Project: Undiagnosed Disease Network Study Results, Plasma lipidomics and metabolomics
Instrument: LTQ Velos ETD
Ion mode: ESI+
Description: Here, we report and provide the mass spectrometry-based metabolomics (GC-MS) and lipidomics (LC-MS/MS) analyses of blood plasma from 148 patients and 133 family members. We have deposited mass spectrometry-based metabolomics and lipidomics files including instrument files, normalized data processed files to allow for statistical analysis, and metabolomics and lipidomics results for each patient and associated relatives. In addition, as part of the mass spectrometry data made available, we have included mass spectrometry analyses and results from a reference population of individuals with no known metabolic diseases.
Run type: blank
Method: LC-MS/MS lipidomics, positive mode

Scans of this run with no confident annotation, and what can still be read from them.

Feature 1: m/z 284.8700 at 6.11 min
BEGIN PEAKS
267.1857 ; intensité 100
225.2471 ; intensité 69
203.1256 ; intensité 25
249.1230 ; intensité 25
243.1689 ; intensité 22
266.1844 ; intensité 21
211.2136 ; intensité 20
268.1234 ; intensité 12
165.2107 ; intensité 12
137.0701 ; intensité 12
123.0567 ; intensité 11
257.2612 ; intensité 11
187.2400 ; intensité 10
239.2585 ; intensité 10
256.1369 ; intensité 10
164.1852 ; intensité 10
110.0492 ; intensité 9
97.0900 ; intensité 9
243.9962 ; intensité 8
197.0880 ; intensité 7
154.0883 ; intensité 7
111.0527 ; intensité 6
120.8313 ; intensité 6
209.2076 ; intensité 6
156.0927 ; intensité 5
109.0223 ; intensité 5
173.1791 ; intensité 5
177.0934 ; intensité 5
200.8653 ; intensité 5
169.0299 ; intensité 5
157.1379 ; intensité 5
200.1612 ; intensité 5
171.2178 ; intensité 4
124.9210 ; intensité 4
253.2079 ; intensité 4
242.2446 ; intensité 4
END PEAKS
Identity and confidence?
Likely inorganic or metal-containing ion. A better scan would help confirm this. Confidence 0.74.

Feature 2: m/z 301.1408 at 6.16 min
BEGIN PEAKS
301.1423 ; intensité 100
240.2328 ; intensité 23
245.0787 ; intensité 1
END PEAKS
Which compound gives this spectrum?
The ion is C16H22NaO4+. This ion alone may not settle the call.

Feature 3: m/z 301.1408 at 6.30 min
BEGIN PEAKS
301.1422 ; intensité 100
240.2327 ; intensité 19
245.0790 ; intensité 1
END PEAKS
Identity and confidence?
The ion is C16H22NaO4+. This ion alone may not settle the call.

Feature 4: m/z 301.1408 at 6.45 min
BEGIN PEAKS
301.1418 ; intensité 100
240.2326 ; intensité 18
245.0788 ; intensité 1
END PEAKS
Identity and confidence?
The ion is C16H22NaO4+. This ion alone may not settle the call.

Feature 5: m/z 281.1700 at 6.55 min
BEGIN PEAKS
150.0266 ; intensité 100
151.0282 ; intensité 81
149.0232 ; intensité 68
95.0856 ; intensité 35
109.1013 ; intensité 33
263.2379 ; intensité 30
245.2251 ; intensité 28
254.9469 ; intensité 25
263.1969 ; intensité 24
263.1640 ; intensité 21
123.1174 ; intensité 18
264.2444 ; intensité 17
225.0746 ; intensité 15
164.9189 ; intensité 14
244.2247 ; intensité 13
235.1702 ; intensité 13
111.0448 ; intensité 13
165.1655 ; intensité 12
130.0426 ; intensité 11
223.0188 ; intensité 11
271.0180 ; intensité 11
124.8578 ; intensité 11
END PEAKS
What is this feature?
Small ions: 123.1174 C9H15+, 109.1013 C8H13+, 95.0856 C7H11+.

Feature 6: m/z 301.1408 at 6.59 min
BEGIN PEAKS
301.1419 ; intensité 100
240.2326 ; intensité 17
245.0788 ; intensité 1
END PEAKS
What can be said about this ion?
The ion is C16H22NaO4+. This ion alone may not settle the call.

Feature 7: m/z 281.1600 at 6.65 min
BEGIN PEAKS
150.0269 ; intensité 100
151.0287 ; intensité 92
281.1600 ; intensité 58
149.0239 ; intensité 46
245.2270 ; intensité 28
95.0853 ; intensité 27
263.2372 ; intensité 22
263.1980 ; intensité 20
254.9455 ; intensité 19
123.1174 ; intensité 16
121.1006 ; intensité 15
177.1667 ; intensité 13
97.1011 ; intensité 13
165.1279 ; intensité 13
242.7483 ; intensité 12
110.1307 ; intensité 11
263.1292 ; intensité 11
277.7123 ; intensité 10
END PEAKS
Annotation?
Small ions: 121.1006 C9H13+, 97.1011 C7H13+.

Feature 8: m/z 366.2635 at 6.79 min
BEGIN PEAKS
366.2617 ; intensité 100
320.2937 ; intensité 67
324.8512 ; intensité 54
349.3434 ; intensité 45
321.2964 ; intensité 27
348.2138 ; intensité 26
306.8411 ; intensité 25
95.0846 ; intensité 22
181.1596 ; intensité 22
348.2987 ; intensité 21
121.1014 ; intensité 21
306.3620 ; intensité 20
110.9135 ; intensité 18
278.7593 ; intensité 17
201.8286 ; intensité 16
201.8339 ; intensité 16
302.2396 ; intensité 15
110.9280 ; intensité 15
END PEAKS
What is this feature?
Tentative composition C21H36NO4+. A better scan would help confirm this.

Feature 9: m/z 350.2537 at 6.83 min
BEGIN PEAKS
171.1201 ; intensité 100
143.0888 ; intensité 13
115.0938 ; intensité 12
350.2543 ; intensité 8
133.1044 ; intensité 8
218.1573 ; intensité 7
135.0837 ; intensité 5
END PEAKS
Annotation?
Candidate ion formulas, none certain: C18H40NOS2+ (score 0.11, explains 79%).

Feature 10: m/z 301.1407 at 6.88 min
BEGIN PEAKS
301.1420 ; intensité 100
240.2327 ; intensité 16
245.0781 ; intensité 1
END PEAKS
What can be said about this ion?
The ion is C16H22NaO4+. This ion alone may not settle the call.

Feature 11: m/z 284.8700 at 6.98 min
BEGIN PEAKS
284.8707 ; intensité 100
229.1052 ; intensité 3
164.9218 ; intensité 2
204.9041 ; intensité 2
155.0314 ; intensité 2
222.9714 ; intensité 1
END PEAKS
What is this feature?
Likely inorganic or metal-containing ion. Confidence 0.80.

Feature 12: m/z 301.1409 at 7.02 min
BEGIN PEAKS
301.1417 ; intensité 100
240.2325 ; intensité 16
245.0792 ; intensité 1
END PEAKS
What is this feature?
The ion is C16H22NaO4+. This ion alone may not settle the call.

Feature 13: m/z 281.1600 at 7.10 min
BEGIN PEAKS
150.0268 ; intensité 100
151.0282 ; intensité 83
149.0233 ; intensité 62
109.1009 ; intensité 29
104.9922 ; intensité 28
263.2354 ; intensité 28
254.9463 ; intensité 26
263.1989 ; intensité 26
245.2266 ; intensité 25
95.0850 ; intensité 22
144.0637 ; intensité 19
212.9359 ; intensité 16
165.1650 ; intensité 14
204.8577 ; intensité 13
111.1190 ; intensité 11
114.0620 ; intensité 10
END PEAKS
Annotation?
Small ions: 165.1650 C12H21+, 109.1009 C8H13+, 95.0850 C7H11+.

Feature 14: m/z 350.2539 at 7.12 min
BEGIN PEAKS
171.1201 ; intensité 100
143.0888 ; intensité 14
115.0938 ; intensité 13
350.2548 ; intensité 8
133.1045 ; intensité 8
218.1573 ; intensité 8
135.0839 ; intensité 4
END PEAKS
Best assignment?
Candidate ion formulas, none certain: C18H40NOS2+ (score 0.11, explains 79%).

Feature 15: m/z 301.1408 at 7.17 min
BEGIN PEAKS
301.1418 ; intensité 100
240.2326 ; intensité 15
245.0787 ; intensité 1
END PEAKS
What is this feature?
The ion is C16H22NaO4+. This ion alone may not settle the call.

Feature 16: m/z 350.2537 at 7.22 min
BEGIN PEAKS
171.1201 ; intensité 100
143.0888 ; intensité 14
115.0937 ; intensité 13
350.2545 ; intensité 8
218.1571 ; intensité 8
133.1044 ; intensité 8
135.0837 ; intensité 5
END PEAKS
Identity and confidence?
Candidate ion formulas, none certain: C18H40NOS2+ (score 0.12, explains 79%).
